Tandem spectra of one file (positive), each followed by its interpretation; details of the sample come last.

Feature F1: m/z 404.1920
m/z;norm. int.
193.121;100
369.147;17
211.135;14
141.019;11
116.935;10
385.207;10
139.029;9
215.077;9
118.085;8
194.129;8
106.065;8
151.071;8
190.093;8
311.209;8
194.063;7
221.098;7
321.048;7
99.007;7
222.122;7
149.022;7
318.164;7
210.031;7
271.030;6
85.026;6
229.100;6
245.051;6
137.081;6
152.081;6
Fragments with one fitting formula: 152.081 C7H10N3O+, 118.085 C5H12NO2+, 106.065 C7H8N+, 99.007 C4H3O3+. It comes off at 2.8 min.

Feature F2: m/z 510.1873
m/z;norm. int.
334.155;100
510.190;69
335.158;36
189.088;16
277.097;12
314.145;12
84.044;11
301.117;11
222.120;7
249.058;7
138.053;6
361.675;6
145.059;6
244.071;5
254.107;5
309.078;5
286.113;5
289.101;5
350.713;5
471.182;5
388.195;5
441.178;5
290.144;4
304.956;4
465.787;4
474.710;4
Losses from the precursor: C6H8O6 to 334.155. Fragments with one fitting formula: 84.044 C4H6NO+. It comes off at 2.2 min.

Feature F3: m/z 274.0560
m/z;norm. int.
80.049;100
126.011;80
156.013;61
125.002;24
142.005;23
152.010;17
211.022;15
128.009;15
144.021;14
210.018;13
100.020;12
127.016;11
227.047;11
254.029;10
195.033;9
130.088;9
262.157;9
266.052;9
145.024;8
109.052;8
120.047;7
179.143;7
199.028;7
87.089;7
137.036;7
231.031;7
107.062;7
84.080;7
Fragments with one fitting formula: 84.080 C5H10N+, 80.049 C5H6N+. It comes off at 2.3 min.

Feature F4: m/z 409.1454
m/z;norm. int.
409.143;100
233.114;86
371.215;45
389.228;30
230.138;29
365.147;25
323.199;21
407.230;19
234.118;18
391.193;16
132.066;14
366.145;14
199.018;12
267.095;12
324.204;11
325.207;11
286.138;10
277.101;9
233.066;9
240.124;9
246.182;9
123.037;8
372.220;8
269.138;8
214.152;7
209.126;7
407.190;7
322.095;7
Ion formula probably C18H26NaO9+. Much of the strong signal is not assigned to this ion. It comes off at 2.5 min.

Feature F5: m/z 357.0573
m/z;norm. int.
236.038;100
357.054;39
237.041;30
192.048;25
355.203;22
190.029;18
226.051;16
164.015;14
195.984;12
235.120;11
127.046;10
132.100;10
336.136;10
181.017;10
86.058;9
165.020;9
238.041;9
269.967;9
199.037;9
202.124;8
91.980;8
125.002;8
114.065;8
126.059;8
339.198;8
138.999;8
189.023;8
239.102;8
Fragments with one fitting formula: 114.065 C4H8N3O+. It comes off at 2.4 min.

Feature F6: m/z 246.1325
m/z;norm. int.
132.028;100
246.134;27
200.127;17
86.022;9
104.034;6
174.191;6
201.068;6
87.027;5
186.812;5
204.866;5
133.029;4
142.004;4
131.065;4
Ion formula probably C11H20NO5+. A better scan would help confirm this. Estimated probability 0.74. It comes off at 2.4 min.
Peak assignments: 246.134: precursor; 200.127: C10H18NO3+ (CH2O2 lost); 132.028: C4H6NO4+; 104.034: C3H6NO3+; 86.022: C3H4NO2+

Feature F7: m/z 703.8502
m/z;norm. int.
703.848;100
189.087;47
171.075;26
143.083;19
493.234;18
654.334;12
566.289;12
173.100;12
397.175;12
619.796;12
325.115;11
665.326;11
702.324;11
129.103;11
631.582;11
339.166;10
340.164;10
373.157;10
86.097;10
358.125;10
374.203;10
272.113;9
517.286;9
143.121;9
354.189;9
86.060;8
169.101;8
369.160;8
Fragments with one fitting formula: 171.075 C7H11N2O3+, 169.101 C13H13+, 86.097 C5H12N+, 86.060 C4H8NO+. Often a marker: 86.097 (leucine or isoleucine immonium); isomers are possible. It comes off at 2.5 min.

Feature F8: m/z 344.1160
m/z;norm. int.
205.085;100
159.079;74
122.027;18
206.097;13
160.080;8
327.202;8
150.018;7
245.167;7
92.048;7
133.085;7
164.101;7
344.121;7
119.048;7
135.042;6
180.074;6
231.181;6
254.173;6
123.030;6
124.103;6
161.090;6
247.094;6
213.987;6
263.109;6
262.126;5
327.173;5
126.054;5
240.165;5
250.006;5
Fragments with one fitting formula: 161.090 C6H13N2O3+, 92.048 C6H6N+. It comes off at 2.7 min.

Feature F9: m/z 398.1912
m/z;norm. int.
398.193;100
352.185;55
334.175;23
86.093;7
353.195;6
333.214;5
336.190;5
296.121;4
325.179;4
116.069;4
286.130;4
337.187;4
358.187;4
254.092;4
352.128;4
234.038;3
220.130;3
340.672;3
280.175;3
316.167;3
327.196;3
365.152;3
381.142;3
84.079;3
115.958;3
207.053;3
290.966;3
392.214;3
Losses from the precursor: CH2O2 to 352.185, CH2O2 + H2O to 334.175. It comes off at 2.6 min.

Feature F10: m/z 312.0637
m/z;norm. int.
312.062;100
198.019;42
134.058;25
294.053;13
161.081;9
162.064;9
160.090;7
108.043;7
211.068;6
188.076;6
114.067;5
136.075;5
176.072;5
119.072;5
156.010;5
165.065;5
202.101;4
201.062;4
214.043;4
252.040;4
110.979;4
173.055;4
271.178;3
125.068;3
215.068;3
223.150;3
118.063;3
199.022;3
C12H14N3O5S+; most likely C12H13N3O5S as [M+H]+. No structure assigned. It comes off at 2.7 min.

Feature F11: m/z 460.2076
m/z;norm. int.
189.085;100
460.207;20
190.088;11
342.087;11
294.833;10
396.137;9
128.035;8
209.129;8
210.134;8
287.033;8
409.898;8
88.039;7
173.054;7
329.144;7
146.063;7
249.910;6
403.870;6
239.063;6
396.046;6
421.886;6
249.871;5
Fragments with one fitting formula: 173.054 C6H9N2O4+, 88.039 C3H6NO2+. It comes off at 1.2 min.

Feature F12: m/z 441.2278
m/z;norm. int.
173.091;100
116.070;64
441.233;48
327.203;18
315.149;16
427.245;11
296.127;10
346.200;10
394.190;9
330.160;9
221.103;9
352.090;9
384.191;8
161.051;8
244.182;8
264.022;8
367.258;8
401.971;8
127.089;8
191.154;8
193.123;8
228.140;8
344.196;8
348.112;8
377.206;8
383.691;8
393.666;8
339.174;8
Fragments with one fitting formula: 173.091 C7H13N2O3+, 116.070 C5H10NO2+. It comes off at 2.5 min.

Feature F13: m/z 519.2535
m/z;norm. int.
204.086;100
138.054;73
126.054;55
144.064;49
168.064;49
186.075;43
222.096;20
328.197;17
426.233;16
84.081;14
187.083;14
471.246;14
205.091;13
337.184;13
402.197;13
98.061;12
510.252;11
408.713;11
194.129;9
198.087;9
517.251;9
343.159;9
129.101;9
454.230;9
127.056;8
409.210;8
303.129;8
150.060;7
Ion formula probably C23H39N2O11+. Likely class: Organooxygen compounds. Estimated probability 0.76. It comes off at 2.2 min.
Peak assignments: 402.197: C15H32NO11+; 343.159: C13H27O10+; 337.184: C15H29O8+; 303.129: C10H23O10+; 222.096: C8H16NO6+; 204.086: C8H14NO5+; 186.075: C8H12NO4+; 168.064: C8H10NO3+; 144.064: C6H10NO3+; 138.054: C7H8NO2+; 129.101: C6H13N2O+; 126.054: C6H8NO2+; 84.081: C5H10N+

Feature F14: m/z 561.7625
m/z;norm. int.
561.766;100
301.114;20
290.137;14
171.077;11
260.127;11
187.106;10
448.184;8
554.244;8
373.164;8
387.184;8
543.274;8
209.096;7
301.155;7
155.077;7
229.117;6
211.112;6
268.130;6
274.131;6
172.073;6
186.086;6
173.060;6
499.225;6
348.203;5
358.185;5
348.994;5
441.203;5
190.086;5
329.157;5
Unknown. It comes off at 2.3 min.

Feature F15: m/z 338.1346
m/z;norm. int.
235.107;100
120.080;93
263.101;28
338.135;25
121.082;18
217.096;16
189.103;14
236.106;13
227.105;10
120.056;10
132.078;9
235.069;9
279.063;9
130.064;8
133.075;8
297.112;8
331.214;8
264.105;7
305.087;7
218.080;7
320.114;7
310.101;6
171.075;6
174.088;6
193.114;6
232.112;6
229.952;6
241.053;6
Ion formula probably C15H20N3O6+. Estimated probability 0.73. It comes off at 2.1 min.
Ranked candidates for C15H19N3O6 [M+H]+: Asp-Phe-Gly, NC(CC(=O)O)C(=O)NC(Cc1ccccc1)C(=O)NCC(=O)O: 39%; Phe-Asp-Gly, NC(Cc1ccccc1)C(=O)NC(CC(=O)O)C(=O)NCC(=O)O: 15%; other: 46%
Peak assignments: 338.135: precursor; 310.101: C13H16N3O6+ (C2H4 lost); 263.101: C13H15N2O4+ (C2H5NO2 lost); 235.107: C12H15N2O3+; 227.105: C13H13N3O+•; 218.080: C12H12NO3+; 217.096: C12H13N2O2+; 171.075: C7H11N2O3+; 133.075: C8H9N2+; 130.064: C9H8N+; 120.080: C8H10N+

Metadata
Organism: Homo sapiens
Mass spectrometer: maXis
Preparation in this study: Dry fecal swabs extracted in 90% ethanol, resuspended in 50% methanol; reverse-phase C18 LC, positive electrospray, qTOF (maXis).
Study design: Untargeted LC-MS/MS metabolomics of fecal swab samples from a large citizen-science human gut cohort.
Material: feces
Extract: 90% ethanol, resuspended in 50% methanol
Dataset: AmericanGut3K dataset
